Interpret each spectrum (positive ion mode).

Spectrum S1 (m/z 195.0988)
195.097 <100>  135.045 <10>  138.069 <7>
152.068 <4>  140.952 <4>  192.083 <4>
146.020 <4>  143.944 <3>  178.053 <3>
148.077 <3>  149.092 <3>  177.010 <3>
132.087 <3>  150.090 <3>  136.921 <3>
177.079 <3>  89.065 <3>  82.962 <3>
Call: Losses from the precursor: CH2O2 to 149.092. By mass alone: 149.092 C5H13N2O3+. RT = 110 s

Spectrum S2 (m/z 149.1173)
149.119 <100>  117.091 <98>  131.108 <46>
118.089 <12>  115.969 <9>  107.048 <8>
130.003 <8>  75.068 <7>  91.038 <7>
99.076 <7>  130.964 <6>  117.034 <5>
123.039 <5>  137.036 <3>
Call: Likely formula C7H16O3 ([M+H]+, ion C7H17O3+). A better scan would help confirm this. RT = 114 s.
Peaks:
149.119 precursor
117.091 C6H13O2+ loss of CH4O

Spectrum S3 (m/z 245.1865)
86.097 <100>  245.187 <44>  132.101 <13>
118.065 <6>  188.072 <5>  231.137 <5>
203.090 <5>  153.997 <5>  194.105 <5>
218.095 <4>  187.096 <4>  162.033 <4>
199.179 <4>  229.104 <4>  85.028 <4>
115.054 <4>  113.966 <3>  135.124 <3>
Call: Likely formula C12H24N2O3 ([M+H]+, ion C12H25N2O3+). Likely class: Carboxylic acids and derivatives. RT = 114 s.
Peaks:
245.187 precursor
132.101 C6H14NO2+
118.065 C8H8N+
86.097 C5H12N+

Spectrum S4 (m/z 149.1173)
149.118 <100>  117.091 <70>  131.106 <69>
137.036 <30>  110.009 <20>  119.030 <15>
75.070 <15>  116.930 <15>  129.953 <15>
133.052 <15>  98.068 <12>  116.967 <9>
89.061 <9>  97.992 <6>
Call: Likely formula C7H16O3 ([M+H]+, ion C7H17O3+). RT = 115 s

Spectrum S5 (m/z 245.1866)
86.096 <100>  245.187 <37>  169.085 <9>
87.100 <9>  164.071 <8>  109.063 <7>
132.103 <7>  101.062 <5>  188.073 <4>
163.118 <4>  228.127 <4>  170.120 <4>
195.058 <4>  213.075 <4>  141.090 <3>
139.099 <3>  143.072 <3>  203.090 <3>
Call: [M+H]+ of C12H24N2O3; a weak lead is Leucylleucine, CC(C)CC(N)C(=O)NC(CC(C)C)C(=O)O or something close to it. Likely class: Carboxylic acids and derivatives. RT = 115 s.
Chance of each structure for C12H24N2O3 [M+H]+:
0.26 Leucylleucine, CC(C)CC(N)C(=O)NC(CC(C)C)C(=O)O
0.06 H-Leu-Ile-OH, CCC(C)C(NC(=O)C(N)CC(C)C)C(=O)O
0.06 2-[[(2S)-2-amino-4-methylpentanoyl]amino]hexanoic acid, CCCCC(NC(=O)C(N)CC(C)C)C(=O)O
0.62 other
Peaks:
245.187 precursor
86.096 C5H12N+

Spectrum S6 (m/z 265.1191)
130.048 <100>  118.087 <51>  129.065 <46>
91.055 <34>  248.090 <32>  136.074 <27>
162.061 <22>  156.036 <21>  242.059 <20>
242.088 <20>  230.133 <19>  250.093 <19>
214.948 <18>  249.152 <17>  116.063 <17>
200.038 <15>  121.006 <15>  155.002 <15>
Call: Best ion formula, uncertain: C13H17N2O4+. Some main peaks are unassigned, so the spectrum may be mixed. RT = 115 s

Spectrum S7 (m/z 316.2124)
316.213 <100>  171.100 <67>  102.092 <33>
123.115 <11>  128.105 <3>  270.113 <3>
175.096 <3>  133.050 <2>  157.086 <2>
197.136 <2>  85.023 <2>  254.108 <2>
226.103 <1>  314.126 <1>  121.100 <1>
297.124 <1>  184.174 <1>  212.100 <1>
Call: Best ion formula, uncertain: C16H30NO5+. A better scan would help confirm this. RT = 116 s

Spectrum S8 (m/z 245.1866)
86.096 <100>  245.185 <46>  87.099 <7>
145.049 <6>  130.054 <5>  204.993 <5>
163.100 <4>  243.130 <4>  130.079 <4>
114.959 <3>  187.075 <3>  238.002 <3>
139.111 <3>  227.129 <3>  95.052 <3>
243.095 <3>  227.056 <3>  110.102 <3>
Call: [M+H]+ of C12H24N2O3; a weak lead is Leucylleucine, CC(C)CC(N)C(=O)NC(CC(C)C)C(=O)O or something close to it. Likely class: Carboxylic acids and derivatives. RT = 117 s.
Chance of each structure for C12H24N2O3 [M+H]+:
0.22 Leucylleucine, CC(C)CC(N)C(=O)NC(CC(C)C)C(=O)O
0.06 H-Leu-Ile-OH, CCC(C)C(NC(=O)C(N)CC(C)C)C(=O)O
0.72 other
Peaks:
245.185 precursor
86.096 C5H12N+

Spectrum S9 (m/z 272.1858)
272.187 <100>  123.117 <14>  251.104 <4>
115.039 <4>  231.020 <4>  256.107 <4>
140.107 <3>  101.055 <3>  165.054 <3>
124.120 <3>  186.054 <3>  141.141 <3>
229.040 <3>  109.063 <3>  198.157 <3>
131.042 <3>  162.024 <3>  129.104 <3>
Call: Best ion formula, uncertain: C14H26NO4+. RT = 118 s

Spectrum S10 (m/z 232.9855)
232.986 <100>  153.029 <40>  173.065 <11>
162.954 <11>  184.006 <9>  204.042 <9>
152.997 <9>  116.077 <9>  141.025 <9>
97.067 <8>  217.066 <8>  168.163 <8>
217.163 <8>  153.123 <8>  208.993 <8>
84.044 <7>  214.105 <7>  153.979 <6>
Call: Losses from the precursor: SO3 to 153.029. RT = 118 s

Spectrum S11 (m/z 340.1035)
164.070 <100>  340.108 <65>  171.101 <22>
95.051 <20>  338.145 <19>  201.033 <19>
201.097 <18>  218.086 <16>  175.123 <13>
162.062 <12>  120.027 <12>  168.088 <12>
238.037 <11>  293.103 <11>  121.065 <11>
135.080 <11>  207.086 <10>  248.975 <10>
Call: By mass alone: 135.080 C9H11O+, 121.065 C8H9O+. RT = 122 s

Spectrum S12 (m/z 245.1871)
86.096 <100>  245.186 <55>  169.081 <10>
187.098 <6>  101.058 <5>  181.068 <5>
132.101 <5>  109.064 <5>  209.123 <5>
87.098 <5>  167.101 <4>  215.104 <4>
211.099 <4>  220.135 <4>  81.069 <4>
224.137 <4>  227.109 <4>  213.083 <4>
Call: Best ion formula, uncertain: C12H25N2O3+. Likely class: Carboxylic acids and derivatives. RT = 123 s.
Chance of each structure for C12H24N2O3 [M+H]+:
0.26 Leucylleucine, CC(C)CC(N)C(=O)NC(CC(C)C)C(=O)O
0.03 H-Leu-Ile-OH, CCC(C)C(NC(=O)C(N)CC(C)C)C(=O)O
0.71 other
Peaks:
245.186 precursor
86.096 C5H12N+

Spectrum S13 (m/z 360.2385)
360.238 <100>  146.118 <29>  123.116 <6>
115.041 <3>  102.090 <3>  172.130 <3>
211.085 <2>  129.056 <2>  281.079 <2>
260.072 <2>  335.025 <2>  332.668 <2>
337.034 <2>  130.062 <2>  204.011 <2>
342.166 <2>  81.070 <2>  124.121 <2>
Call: Best ion formula, uncertain: C18H34NO6+. RT = 124 s.
Chance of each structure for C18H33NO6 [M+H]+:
0.31 COC(=O)CCC(=O)OC1CC(C)(C)N(OCC(C)(C)O)C(C)(C)C1
0.09 CC(C)(O)CON1C(C)(C)CC(OC(=O)CCCC(=O)O)CC1(C)C
0.60 other
Peaks:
360.238 precursor
146.118 C7H16NO2+
123.116 C9H15+
81.070 C6H9+

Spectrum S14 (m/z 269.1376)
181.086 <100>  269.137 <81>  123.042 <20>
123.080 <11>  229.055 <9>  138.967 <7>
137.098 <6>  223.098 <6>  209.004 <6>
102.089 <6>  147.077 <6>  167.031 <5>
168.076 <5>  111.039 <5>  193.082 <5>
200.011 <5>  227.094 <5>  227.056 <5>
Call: Losses from the precursor: C6H10O4 to 123.080. By mass alone: 147.077 C5H11N2O3+. RT = 125 s

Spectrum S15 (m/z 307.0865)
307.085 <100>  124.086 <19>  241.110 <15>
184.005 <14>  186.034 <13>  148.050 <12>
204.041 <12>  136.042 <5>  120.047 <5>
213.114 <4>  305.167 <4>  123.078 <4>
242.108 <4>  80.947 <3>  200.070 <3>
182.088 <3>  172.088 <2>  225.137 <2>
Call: Likely formula C13H14N4O3S ([M+H]+, ion C13H15N4O3S+). RT = 126 s

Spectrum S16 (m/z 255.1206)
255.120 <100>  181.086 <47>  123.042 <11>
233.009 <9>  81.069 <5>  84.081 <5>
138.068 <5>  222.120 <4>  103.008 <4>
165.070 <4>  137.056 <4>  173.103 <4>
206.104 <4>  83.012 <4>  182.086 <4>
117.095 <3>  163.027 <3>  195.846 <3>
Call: By mass alone: 173.103 C6H13N4O2+, 84.081 C5H10N+, 83.012 C4H3O2+, 81.069 C6H9+. RT = 127 s

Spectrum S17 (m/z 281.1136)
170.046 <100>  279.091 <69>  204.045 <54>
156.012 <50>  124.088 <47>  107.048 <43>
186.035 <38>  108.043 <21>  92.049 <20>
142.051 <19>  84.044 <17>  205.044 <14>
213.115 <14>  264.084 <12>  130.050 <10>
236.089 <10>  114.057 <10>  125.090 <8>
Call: Ion formula C13H17N2O5+; adduct and structure open. A better scan would help confirm this. RT = 128 s

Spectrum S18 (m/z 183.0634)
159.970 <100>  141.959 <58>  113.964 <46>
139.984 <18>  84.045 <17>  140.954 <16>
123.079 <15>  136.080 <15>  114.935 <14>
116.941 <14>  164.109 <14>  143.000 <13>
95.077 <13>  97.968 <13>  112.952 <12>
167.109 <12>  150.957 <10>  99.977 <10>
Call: Unassigned. RT = 128 s

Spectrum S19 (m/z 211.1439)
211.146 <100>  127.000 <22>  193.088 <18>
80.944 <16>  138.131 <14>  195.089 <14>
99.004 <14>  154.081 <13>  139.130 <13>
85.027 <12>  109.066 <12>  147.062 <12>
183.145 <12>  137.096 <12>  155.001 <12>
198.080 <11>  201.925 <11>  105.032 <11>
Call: By mass alone: 137.096 C9H13O+. RT = 129 s

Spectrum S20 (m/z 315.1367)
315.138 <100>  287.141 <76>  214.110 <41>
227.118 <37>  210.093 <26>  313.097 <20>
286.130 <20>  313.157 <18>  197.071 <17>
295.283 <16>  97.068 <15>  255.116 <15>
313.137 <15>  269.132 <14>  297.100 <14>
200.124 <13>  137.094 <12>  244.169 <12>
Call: Losses from the precursor: CO to 287.141, CH2O2 to 269.132, C2H4O2 to 255.116. RT = 130 s

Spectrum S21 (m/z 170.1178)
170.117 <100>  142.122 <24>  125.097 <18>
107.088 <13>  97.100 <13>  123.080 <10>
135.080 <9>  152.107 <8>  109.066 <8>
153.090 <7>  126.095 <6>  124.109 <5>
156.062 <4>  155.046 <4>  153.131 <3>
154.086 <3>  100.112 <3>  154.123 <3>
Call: Ion formula C9H16NO2+; adduct and structure open. A better scan would help confirm this. RT = 133 s

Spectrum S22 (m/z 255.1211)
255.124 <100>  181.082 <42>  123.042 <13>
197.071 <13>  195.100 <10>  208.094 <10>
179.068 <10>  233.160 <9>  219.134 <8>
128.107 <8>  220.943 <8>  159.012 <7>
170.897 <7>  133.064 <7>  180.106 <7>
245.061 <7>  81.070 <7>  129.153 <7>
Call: Losses from the precursor: C2H4O2 to 195.100. By mass alone: 81.070 C6H9+. RT = 133 s

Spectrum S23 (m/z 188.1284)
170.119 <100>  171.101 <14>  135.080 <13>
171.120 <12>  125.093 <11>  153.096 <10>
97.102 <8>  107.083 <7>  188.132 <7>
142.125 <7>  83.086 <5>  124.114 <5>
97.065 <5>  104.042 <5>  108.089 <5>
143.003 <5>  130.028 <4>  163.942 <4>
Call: Likely formula C9H17NO3 ([M+H]+, ion C9H18NO3+). A better scan would help confirm this. RT = 133 s.
Chance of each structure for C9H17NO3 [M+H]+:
0.25 8-amino-7-oxononanoic acid, CC(N)C(=O)CCCCCC(=O)O
0.75 other
Peaks:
171.101 C9H15O3+ loss of NH3
170.119 C9H16NO2+ loss of H2O
135.080 C9H11O+ loss of 2 H2O + NH3
97.102 C7H13+ loss of C2H5NO3
97.065 C6H9O+ loss of C3H9NO2
83.086 C6H11+

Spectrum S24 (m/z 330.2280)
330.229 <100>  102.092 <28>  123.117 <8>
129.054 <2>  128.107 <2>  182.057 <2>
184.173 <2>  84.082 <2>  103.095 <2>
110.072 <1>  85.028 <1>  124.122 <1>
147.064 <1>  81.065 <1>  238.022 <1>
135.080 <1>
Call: Best ion formula, uncertain: C17H32NO5+. A better scan would help confirm this. RT = 134 s.
Peaks:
330.229 precursor
128.107 C7H14NO+
123.117 C9H15+
102.092 C5H12NO+

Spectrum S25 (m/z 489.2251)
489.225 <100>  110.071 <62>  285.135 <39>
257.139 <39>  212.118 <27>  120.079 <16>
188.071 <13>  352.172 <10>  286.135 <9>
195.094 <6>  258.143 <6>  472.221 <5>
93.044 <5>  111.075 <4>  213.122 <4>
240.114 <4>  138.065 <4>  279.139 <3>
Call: [M+H]+ of C26H28N6O4; a weak lead is NC(Cc1cnc[nH]1)C(=O)NC(Cc1ccccc1)C(=O)NC(Cc1c[nH]c2ccccc12)C(=O)O or something close to it. Likely class: Polypeptides. RT = 134 s.
Chance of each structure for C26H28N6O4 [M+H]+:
0.28 NC(Cc1cnc[nH]1)C(=O)NC(Cc1ccccc1)C(=O)NC(Cc1c[nH]c2ccccc12)C(=O)O
0.17 NC(Cc1ccccc1)C(=O)NC(Cc1cnc[nH]1)C(=O)NC(Cc1c[nH]c2ccccc12)C(=O)O
0.55 other
Peaks:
489.225 precursor
286.135 C19H16N3+
285.135 C15H17N4O2+
279.139 C19H19O2+
257.139 C14H17N4O+
240.114 C14H14N3O+
212.118 C13H14N3+
188.071 C11H10NO2+
110.071 C5H8N3+
93.044 C5H5N2+

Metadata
Organism or sample type: Homo sapiens
Instrument: maXis 4G
Preparation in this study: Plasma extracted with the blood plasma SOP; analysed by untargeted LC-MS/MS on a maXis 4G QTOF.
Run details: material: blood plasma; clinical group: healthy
Project: Nobel twin study blood plasma
